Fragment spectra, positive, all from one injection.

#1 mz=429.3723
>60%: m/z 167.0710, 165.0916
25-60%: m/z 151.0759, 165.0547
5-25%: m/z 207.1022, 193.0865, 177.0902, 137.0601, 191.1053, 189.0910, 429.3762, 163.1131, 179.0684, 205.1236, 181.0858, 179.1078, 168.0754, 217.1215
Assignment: Composition C29H49O2+; not identified further. A better scan would help confirm this. (p = 0.94). It comes off at 10.2 min.
Annotated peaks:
  429.3762 precursor
  217.1215 C14H17O2+
  205.1236 C13H17O2+
  191.1053 C12H15O2+
  189.0910 C12H13O2+
  179.1078 C11H15O2+
  177.0902 C11H13O2+
  165.0916 C10H13O2+
  163.1131 C11H15O+
  151.0759 C9H11O2+
  137.0601 C8H9O2+
Ranked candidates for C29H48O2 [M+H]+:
  C=C(C)CCCC(C)CCCC(C)CCCC1(C)CCc2c(C)c(O)c(C)c(C)c2O1 30%
  C=C(C)C(CCC(C)CCCC(C)C)CCC1(C)CCc2c(C)c(O)c(C)c(C)c2O1 3%
  not listed 67%

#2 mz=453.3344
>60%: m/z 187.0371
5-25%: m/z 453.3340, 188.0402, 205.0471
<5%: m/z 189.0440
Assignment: Tentative composition C28H46NaO3+. (p = 0.58). It comes off at 10.2 min.
Annotated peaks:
  453.3340 precursor
  187.0371 C9H8NaO3+
Ranked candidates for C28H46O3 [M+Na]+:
  Cc1c(O)cc2c(c1C=O)OC(C)(CCCC(C)CCCC(C)CCCC(C)C)CC2 11%
  Cc1cc(O)c(C=O)c2c1OC(C)(CCCC(C)CCCC(C)CCCC(C)C)CC2 10%
  CC(=O)c1c(O)ccc2c1OC(C)(CCCC(C)CCCC(C)CCCC(C)C)CC2 6%
  CC(=O)c1cc2c(cc1O)OC(C)(CCCC(C)CCCC(C)CCCC(C)C)CC2 4%
  not listed 69%

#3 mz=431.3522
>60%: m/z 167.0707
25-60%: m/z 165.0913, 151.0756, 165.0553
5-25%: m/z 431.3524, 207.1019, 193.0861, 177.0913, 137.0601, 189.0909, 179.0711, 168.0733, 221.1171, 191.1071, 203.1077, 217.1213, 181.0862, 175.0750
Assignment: Tentative composition C28H47O3+. A better scan would help confirm this. (p = 0.66). It comes off at 10.2 min.
Annotated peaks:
  431.3524 precursor
  221.1171 C13H17O3+
  217.1213 C14H17O2+
  207.1019 C12H15O3+
  203.1077 C13H15O2+
  193.0861 C11H13O3+
  191.1071 C12H15O2+
  189.0909 C12H13O2+
  181.0862 C10H13O3+
  179.0711 C10H11O3+
  177.0913 C11H13O2+
  175.0750 C11H11O2+
  167.0707 C9H11O3+
  165.0913 C10H13O2+
  165.0553 C9H9O3+
  151.0756 C9H11O2+
  137.0601 C8H9O2+
Ranked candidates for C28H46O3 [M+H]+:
  CC1=C(C)C2=C(CCC(C)(CCCC(C)CCCC(C)CCCC(C)C)O2)C(=O)C1=O 7%
  CC(=CCC1=C(O)C(C)=C(C)C(=O)C1=O)CCCC(C)CCCC(C)CCCC(C)C 4%
  Cc1c(O)cc2c(c1C)OC(C)(CCCC(C)CCCC(C)CCCC(C)C)CC2=O 3%
  not listed 86%

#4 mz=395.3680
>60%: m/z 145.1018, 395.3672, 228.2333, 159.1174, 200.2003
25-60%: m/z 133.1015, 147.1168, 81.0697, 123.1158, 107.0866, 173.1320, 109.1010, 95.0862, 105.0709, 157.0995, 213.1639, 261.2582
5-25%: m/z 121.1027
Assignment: Tentative composition C29H47+. (p = 0.74). It comes off at 10.3 min.
Annotated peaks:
  395.3672 precursor
  261.2582 C19H33+
  213.1639 C16H21+
  173.1320 C13H17+
  159.1174 C12H15+
  147.1168 C11H15+
  145.1018 C11H13+
  133.1015 C10H13+
  123.1158 C9H15+
  121.1027 C9H13+
  109.1010 C8H13+
  107.0866 C8H11+
  105.0709 C8H9+
  95.0862 C7H11+
  81.0697 C6H9+

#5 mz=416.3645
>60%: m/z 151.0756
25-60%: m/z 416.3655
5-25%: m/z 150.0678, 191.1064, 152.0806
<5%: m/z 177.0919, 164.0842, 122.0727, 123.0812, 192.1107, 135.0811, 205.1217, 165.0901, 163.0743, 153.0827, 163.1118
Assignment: Formula candidates: C26H46N3O+, score 0.48. It comes off at 10.4 min.

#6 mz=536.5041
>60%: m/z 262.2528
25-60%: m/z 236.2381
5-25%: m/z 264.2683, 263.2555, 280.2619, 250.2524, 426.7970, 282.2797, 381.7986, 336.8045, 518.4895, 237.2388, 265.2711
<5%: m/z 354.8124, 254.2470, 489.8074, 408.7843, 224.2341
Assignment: C34H66NO3+; most likely C34H65NO3 as [M+H]+. No structure assigned. A better scan would help confirm this. (p = 0.80). It comes off at 10.4 min.
Annotated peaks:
  518.4895 C34H64NO2+ loss of H2O
  282.2797 C18H36NO+
  280.2619 C18H34NO+
  264.2683 C18H34N+
  262.2528 C18H32N+
  254.2470 C16H32NO+
  250.2524 C17H32N+
  236.2381 C16H30N+

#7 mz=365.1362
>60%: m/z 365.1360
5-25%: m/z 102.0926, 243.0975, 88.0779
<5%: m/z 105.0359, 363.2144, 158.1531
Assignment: Tentative composition C20H22NaO5+. A better scan would help confirm this. It comes off at 10.4 min.

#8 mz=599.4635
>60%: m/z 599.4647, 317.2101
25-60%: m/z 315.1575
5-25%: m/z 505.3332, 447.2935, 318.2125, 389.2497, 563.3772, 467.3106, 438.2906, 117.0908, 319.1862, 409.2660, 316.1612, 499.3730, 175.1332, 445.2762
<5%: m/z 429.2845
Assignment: Tentative composition C36H64NaO5+. A better scan would help confirm this. (p = 0.72). It comes off at 10.5 min.
Annotated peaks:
  599.4647 precursor
  499.3730 C30H52NaO4+
  319.1862 C17H28NaO4+
  175.1332 C9H19O3+
  117.0908 C6H13O2+

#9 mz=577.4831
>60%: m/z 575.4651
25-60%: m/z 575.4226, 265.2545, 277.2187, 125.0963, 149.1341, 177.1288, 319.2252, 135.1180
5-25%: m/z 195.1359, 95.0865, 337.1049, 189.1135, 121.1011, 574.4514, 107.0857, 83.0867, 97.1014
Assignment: Tentative composition C36H65O5+. (p = 0.59). It comes off at 10.5 min.
Annotated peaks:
  319.2252 C20H31O3+
  277.2187 C18H29O2+
  265.2545 C18H33O+
  189.1135 C9H17O4+
  177.1288 C12H17O+
  149.1341 C11H17+
  135.1180 C10H15+
  125.0963 C8H13O+
  121.1011 C9H13+
  107.0857 C8H11+
  97.1014 C7H13+
  95.0865 C7H11+
  83.0867 C6H11+

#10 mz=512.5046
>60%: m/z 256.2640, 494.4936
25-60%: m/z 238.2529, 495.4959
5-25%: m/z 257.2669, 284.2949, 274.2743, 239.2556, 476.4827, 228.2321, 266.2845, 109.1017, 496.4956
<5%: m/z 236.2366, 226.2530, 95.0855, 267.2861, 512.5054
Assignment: C32H66NO3+; most likely C32H65NO3 as [M+H]+. No structure assigned. Likely class: Sphingolipids. (p = 1.00). It comes off at 10.5 min.
Annotated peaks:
  512.5054 precursor
  494.4936 C32H64NO2+ loss of H2O
  476.4827 C32H62NO+ loss of 2 H2O
  284.2949 C18H38NO+
  274.2743 C16H36NO2+
  266.2845 C18H36N+
  256.2640 C16H34NO+
  238.2529 C16H32N+
  236.2366 C16H30N+
  228.2321 C14H30NO+
  226.2530 C15H32N+
  109.1017 C8H13+

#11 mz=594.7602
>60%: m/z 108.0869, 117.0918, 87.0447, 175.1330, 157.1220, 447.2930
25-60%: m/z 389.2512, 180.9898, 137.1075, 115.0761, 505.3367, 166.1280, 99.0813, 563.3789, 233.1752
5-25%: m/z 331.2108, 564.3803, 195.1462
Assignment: Low-mass fragments fit 87.0447 C4H7O2+. It comes off at 10.5 min.

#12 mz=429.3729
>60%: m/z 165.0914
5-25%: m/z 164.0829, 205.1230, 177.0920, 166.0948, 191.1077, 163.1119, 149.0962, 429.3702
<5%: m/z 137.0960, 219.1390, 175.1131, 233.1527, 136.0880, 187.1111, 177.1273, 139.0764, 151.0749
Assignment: C29H49O2+; most likely C29H48O2 as [M+H]+. No structure assigned. (p = 0.74). It comes off at 10.7 min.
Annotated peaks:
  429.3702 precursor
  219.1390 C14H19O2+
  205.1230 C13H17O2+
  191.1077 C12H15O2+
  177.0920 C11H13O2+
  165.0914 C10H13O2+
  163.1119 C11H15O+
  149.0962 C10H13O+
  137.0960 C9H13O+
Ranked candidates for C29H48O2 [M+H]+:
  C=C(C)CCCC(C)CCCC(C)CCCC1(C)CCc2c(C)c(O)c(C)c(C)c2O1 30%
  C=C(C)C(CCC(C)CCCC(C)C)CCC1(C)CCc2c(C)c(O)c(C)c(C)c2O1 3%
  not listed 67%

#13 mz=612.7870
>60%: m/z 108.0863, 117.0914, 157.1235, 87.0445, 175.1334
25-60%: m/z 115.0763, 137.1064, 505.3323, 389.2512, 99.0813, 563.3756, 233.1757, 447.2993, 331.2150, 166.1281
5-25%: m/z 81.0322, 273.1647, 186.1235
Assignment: Low-mass fragments fit 87.0445 C4H7O2+. It comes off at 10.7 min.

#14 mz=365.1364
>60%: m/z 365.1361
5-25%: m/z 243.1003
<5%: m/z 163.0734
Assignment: Composition C20H22NaO5+; not identified further. A better scan would help confirm this. (p = 0.91). It comes off at 10.9 min.
Annotated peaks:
  365.1361 precursor
  163.0734 C8H12NaO2+

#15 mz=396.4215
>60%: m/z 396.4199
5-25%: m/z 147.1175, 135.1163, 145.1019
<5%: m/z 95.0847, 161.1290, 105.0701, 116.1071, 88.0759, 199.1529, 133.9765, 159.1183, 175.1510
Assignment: Tentative composition C26H54NO+. A better scan would help confirm this. It comes off at 11.1 min.

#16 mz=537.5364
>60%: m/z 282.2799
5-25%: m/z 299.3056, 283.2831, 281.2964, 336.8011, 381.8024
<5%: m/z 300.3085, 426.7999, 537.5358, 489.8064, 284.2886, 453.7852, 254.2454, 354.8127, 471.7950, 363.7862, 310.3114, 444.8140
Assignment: [M+H]+ of C34H68N2O2; a weak lead is N-[2-(hexadecanoylamino)ethyl]hexadecanamide, CCCCCCCCCCCCCCCC(=O)NCCNC(=O)CCCCCCCCCCCCCCC or something close to it. Likely class: Fatty Acyls. (p = 0.66). It comes off at 11.3 min.
Annotated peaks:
  537.5358 precursor
  299.3056 C18H39N2O+
  282.2799 C18H36NO+
  281.2964 C18H37N2+
Ranked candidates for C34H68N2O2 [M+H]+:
  N-[2-(hexadecanoylamino)ethyl]hexadecanamide, CCCCCCCCCCCCCCCC(=O)NCCNC(=O)CCCCCCCCCCCCCCC 66%
  not listed 34%

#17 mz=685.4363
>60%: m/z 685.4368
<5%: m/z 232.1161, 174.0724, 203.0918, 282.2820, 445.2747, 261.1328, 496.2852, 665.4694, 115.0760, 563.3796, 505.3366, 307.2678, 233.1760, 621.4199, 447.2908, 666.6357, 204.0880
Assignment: Tentative composition C42H63NaO4P+. This ion alone may not settle the call. It comes off at 11.4 min.

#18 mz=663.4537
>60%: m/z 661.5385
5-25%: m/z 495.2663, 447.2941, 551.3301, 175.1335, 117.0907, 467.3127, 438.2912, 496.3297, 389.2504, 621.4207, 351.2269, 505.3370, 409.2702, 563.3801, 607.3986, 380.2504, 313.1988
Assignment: Composition C42H64O4P+; not identified further. A better scan would help confirm this. Some main peaks are unassigned, so the spectrum may be mixed. It comes off at 11.4 min.

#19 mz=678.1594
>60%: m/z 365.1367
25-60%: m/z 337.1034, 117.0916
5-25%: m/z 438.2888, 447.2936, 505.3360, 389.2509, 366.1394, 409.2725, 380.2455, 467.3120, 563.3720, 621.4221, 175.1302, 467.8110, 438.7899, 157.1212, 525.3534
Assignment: Not annotated. It comes off at 11.6 min.

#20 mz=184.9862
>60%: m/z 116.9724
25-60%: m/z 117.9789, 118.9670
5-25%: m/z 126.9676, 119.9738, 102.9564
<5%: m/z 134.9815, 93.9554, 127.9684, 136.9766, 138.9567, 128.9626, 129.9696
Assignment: Reads as inorganic or metal-containing ion. (p = 0.80). It comes off at 12.0 min.

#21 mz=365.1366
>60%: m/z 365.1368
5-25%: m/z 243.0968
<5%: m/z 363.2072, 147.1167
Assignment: Tentative composition C20H22NaO5+. A better scan would help confirm this. It comes off at 12.0 min.

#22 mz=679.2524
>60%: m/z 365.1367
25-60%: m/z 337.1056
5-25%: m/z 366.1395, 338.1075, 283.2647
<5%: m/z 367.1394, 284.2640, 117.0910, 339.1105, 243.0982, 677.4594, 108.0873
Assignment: Formula candidates: C33H44O13P+, score 0.16. It comes off at 12.0 min.

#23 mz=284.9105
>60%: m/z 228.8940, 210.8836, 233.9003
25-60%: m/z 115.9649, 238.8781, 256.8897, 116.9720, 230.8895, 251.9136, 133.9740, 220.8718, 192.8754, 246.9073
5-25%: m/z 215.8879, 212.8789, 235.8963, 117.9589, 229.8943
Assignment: Reads as inorganic or metal-containing ion. (p = 0.80). It comes off at 12.1 min.

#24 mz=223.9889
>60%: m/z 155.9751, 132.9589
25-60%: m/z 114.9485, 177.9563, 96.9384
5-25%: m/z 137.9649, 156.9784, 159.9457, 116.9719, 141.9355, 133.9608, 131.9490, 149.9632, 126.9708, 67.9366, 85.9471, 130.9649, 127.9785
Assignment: Reads as inorganic or metal-containing ion. (p = 0.80). It comes off at 12.1 min.

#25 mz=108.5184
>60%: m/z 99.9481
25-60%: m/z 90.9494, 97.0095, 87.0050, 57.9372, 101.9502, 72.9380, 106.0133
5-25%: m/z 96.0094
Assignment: Reads as inorganic or metal-containing ion. A better scan would help confirm this. (p = 0.78). It comes off at 12.2 min.

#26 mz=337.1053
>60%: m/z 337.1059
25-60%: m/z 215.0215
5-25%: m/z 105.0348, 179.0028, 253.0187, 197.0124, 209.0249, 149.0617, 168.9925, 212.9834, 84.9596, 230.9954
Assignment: Tentative composition C18H18NaO5+. A better scan would help confirm this. It comes off at 12.4 min.

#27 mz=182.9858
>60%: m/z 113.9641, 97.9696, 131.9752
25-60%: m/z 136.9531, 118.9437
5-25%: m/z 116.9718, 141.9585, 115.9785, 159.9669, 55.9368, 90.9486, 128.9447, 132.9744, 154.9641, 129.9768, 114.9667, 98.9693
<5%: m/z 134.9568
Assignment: Reads as inorganic or metal-containing ion. (p = 0.80). It comes off at 12.5 min.

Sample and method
Sample origin: Homo sapiens
Mass spectrometer: maXis
Preparation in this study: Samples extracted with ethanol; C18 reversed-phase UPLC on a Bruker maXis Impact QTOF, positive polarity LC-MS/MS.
Sample: method: C18 RP-UPLC maXis Impact positive mode; material: feces; clinical group: healthy late preterm infant
